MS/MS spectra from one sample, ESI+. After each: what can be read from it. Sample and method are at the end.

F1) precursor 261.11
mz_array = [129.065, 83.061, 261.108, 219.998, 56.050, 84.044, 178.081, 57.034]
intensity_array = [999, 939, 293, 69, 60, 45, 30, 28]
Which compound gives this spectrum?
Low-mass fragments fit 83.061 C4H7N2+, 56.050 C3H6N+. tR 12.3 min.

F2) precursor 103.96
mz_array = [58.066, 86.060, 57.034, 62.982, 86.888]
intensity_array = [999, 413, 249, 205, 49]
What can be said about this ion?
No annotation. tR 11.8 min.

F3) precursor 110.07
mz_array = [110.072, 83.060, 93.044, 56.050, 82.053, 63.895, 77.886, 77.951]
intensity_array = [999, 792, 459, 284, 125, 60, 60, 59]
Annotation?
Low-mass fragments fit 93.044 C5H5N2+, 83.060 C4H7N2+, 56.050 C3H6N+. tR 12.0 min.

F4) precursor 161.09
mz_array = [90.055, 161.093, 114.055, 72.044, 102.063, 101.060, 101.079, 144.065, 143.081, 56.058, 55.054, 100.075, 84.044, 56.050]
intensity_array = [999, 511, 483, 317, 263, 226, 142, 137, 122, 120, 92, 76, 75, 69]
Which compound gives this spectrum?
Low-mass fragments fit 144.065 C6H10NO3+, 143.081 C6H11N2O2+, 100.075 C5H10NO+, 90.055 C3H8NO2+. tR 12.3 min.

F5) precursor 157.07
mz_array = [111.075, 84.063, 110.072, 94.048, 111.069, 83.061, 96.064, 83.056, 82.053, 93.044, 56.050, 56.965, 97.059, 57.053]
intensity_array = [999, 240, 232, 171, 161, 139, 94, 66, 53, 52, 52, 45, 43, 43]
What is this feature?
Unknown. tR 12.1 min.

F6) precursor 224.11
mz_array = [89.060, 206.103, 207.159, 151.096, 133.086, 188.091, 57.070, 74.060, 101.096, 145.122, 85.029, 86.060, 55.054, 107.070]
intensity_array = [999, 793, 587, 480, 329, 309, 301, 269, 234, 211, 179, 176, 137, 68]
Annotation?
Low-mass fragments fit 86.060 C4H8NO+, 74.060 C3H8NO+, 57.070 C4H9+, 55.054 C4H7+. tR 12.0 min.

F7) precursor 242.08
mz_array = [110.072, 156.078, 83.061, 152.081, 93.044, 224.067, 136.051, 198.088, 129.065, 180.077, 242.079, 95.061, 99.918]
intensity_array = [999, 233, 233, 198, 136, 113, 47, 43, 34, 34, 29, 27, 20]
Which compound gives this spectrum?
Low-mass fragments fit 152.081 C7H10N3O+, 110.072 C5H8N3+, 93.044 C5H5N2+, 83.061 C4H7N2+. Commonly read as 110.072 (histidine immonium), though other structures fit. tR 12.0 min.

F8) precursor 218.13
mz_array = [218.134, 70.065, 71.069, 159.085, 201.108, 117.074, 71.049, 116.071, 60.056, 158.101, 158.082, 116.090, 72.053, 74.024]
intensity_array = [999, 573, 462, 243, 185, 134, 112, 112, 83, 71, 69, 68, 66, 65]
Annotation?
Low-mass fragments fit 71.049 C4H7O+, 70.065 C4H8N+. Commonly read as 70.065 (proline immonium), though other structures fit. tR 12.0 min.

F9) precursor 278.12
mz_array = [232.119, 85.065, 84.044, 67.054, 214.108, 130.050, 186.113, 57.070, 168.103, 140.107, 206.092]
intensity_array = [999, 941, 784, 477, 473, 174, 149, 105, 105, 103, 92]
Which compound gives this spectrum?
Low-mass fragments fit 140.107 C8H14NO+, 85.065 C5H9O+, 84.044 C4H6NO+, 67.054 C5H7+, 57.070 C4H9+. Commonly read as 84.044 (glutamate or glutamine fragment), though other structures fit. tR 11.7 min.

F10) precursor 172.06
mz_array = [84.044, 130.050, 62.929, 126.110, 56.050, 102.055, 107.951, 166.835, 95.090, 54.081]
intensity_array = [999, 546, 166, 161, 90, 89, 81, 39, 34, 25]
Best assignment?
Low-mass fragments fit 130.050 C5H8NO3+, 102.055 C4H8NO2+, 84.044 C4H6NO+, 56.050 C3H6N+. Commonly read as 84.044 (glutamate or glutamine fragment), though other structures fit. tR 11.8 min.

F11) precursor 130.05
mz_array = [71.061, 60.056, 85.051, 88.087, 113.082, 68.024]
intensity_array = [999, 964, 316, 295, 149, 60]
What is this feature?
Low-mass fragments fit 68.024 C2H2N3+. tR 11.8 min.

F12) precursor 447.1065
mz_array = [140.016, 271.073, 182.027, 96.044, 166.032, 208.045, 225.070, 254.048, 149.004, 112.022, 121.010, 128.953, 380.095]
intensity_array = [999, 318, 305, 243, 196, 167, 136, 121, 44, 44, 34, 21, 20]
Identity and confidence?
Low-mass fragments fit 96.044 C5H6NO+. tR 12.2 min.

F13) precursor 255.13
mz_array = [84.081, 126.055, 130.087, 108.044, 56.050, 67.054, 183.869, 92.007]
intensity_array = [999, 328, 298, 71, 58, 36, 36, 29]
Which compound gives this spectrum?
Low-mass fragments fit 130.087 C6H12NO2+, 84.081 C5H10N+, 56.050 C3H6N+. Commonly read as 84.081 (lysine or pipecolate immonium), though other structures fit. tR 12.2 min.

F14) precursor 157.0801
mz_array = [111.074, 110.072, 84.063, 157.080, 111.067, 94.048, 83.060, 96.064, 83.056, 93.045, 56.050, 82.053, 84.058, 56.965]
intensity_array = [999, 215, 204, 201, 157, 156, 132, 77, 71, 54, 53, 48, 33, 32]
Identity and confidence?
Ion formula C6H10N3O2+; adduct and structure open. The selected precursor is its M+1 isotope peak. tR 12.1 min.

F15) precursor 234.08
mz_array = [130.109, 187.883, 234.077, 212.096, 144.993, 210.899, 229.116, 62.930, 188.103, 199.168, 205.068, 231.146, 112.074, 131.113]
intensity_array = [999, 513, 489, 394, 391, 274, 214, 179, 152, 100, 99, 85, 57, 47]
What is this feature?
Reads as inorganic or metal-containing ion. This scan alone may not settle the call. tR 11.8 min.

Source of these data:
Organism: Homo sapiens
Acquired on: Q Exactive
Sample: smoking: NonSmoker; method: pHILIC, Q Exactive, positive mode MS/MS; material: urine; extract: chloroform/methanol/water (1:3:1); clinical group: resistant hypertension patients
Title: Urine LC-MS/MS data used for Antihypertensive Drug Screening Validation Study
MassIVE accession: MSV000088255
